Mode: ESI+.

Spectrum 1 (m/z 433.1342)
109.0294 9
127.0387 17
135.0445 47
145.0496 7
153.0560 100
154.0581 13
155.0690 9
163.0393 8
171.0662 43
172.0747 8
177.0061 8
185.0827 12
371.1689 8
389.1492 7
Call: By mass alone: 145.0496 C6H9O4+, 127.0387 C6H7O3+. Retention 3.0 min.

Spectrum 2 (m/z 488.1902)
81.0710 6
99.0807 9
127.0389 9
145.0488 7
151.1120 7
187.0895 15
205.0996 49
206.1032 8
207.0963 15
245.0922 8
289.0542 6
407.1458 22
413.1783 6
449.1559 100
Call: By mass alone: 151.1120 C10H15O+, 127.0389 C6H7O3+, 99.0807 C6H11O+. Retention 3.9 min.

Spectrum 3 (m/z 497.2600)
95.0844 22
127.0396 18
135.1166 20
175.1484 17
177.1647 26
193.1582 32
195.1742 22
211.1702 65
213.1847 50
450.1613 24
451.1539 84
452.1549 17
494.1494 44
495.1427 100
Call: Tentative composition C22H41O12+. A better scan would help confirm this. Retention 3.8 min.

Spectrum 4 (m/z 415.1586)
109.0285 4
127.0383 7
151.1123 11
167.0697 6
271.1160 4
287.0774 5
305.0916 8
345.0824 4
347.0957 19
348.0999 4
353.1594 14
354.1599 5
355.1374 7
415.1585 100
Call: Likely formula C17H28O10 ([M+Na]+, ion C17H28NaO10+). A better scan would help confirm this. (p = 0.82). Retention 3.7 min.
Annotated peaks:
- m/z 415.1585 C17H28NaO10+ precursor
- m/z 355.1374 C15H24NaO8+ (C2H4O2 lost)
- m/z 347.0957 C12H20NaO10+ (C5H8 lost)
- m/z 287.0774 C12H15O8+
- m/z 271.1160 C11H20NaO6+
- m/z 167.0697 C9H11O3+
- m/z 151.1123 C10H15O+
- m/z 127.0383 C6H7O3+
- m/z 109.0285 C6H5O2+
Structure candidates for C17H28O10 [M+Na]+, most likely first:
- 0.11 C=CC(C)(C)OC1OC(COC(=O)CC(C)(O)CC(=O)O)C(O)C(O)C1O (in silico)
- 0.03 CC(C)=CCOC1OC(COC(=O)CC(C)(O)CC(=O)O)C(O)C(O)C1O (in silico)
- 0.86 not listed

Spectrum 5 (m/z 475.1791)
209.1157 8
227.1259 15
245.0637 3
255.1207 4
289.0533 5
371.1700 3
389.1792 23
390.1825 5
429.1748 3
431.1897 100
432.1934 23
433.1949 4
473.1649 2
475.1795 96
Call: Likely formula C19H32O12 ([M+Na]+, ion C19H32NaO12+). (p = 0.86). Retention 3.3 min.
Annotated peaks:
- m/z 475.1795 C19H32NaO12+ precursor
- m/z 431.1897 C18H32NaO10+ (CO2 lost)
- m/z 389.1792 C16H30NaO9+ (C3H2O3 lost)
- m/z 289.0533 C9H14NaO9+
- m/z 227.1259 C10H20NaO4+
- m/z 209.1157 C10H18NaO3+

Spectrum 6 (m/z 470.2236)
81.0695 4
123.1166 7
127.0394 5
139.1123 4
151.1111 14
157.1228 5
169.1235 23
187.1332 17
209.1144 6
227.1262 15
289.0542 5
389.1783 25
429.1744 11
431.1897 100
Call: Tentative composition C19H36NO12+. Another ion of the same compound would help confirm this. Some main peaks are unassigned, so the spectrum may be mixed. Retention 3.3 min.

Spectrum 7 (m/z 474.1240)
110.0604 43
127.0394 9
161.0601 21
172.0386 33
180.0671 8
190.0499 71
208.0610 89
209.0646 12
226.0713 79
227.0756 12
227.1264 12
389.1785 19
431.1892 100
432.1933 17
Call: By mass alone: 127.0394 C6H7O3+, 110.0604 C6H8NO+. Retention 3.3 min.

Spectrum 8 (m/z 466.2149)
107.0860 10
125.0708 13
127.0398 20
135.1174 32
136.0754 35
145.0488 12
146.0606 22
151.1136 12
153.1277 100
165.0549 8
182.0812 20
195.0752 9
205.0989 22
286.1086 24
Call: By mass alone: 153.1277 C10H17O+, 136.0754 C8H10NO+, 135.1174 C10H15+, 125.0708 C6H9N2O+, 107.0860 C8H11+. Possible markers: 136.0754 (tyrosine immonium). Candidate ion formulas, none certain: C24H33N3NaO3S+ (81% of fragment height). Retention 3.9 min.

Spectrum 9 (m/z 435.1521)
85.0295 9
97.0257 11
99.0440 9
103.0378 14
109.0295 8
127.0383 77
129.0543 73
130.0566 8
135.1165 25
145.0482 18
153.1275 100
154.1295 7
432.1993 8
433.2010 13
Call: By mass alone: 153.1275 C10H17O+, 135.1165 C10H15+, 129.0543 C6H9O3+, 99.0440 C5H7O2+. Retention 3.3 min.

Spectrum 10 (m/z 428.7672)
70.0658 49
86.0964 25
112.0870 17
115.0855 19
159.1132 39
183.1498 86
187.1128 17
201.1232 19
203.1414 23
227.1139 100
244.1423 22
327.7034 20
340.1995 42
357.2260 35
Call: By mass alone: 159.1132 C7H15N2O2+, 112.0870 C5H10N3+, 86.0964 C5H12N+. Possible markers: 86.0964 (leucine or isoleucine immonium). Retention 3.8 min.

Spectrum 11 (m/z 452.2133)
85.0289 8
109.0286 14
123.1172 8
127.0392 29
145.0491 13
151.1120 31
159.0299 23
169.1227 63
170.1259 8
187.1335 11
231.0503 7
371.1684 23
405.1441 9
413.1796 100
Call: Likely formula C19H30O11 ([M+NH4]+, ion C19H34NO11+). (p = 0.86). Retention 3.6 min.
Annotated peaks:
- m/z 231.0503 C9H11O7+
- m/z 187.1335 C10H19O3+
- m/z 169.1227 C10H17O2+
- m/z 159.0299 C6H7O5+
- m/z 151.1120 C10H15O+
- m/z 145.0491 C6H9O4+
- m/z 127.0392 C6H7O3+
- m/z 123.1172 C9H15+
- m/z 109.0286 C6H5O2+
- m/z 85.0289 C4H5O2+

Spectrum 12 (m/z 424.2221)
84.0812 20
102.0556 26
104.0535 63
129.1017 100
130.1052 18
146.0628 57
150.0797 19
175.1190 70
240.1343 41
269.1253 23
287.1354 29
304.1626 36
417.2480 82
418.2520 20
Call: By mass alone: 84.0812 C5H10N+. Possible markers: 84.0812 (lysine or pipecolate immonium). Retention 3.2 min.

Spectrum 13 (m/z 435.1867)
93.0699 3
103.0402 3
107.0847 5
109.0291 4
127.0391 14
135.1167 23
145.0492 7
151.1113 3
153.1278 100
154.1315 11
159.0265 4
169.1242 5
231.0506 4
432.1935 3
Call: Tentative composition C19H31O11+. Another ion of the same compound would help confirm this. (p = 0.84). Retention 3.4 min.
Annotated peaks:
- m/z 231.0506 C9H11O7+
- m/z 153.1278 C10H17O+
- m/z 145.0492 C6H9O4+
- m/z 135.1167 C10H15+
- m/z 127.0391 C6H7O3+
- m/z 107.0847 C8H11+

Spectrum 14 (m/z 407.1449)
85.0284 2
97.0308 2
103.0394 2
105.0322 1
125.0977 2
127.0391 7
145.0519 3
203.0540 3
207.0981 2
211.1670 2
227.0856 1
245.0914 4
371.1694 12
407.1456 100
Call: Precursor loses C6H10O5 to 245.0914. By mass alone: 127.0391 C6H7O3+, 103.0394 C4H7O3+, 85.0284 C4H5O2+. Retention 3.6 min.

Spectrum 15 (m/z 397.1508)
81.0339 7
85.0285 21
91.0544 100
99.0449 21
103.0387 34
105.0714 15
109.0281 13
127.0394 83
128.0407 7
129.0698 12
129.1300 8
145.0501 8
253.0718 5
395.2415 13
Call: Composition C19H25O9+; not identified further. (p = 0.99). Retention 3.8 min.
Annotated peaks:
- m/z 253.0718 C12H13O6+
- m/z 145.0501 C6H9O4+
- m/z 129.0698 C10H9+
- m/z 127.0394 C6H7O3+
- m/z 109.0281 C6H5O2+
- m/z 103.0387 C4H7O3+
- m/z 99.0449 C5H7O2+
- m/z 91.0544 C7H7+
- m/z 85.0285 C4H5O2+
- m/z 81.0339 C5H5O+
Structure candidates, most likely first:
- 0.30 CC(O)(CC(=O)O)CC(=O)OCC1OC(OCc2ccccc2)C(O)C(O)C1O as [M+H-H2O]+
- 0.12 CC(=O)OCC1OC(OCc2ccccc2)C(O)C(OC(C)=O)C1OC(C)=O as [M+H]+
- 0.58 not listed

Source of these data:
Source given for the study: food metagenome
Instrument: maXis
Method: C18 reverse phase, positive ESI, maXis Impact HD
Material: food
Extract: ethanol-water
Data set: GFOP - Food - Plate1-26;28
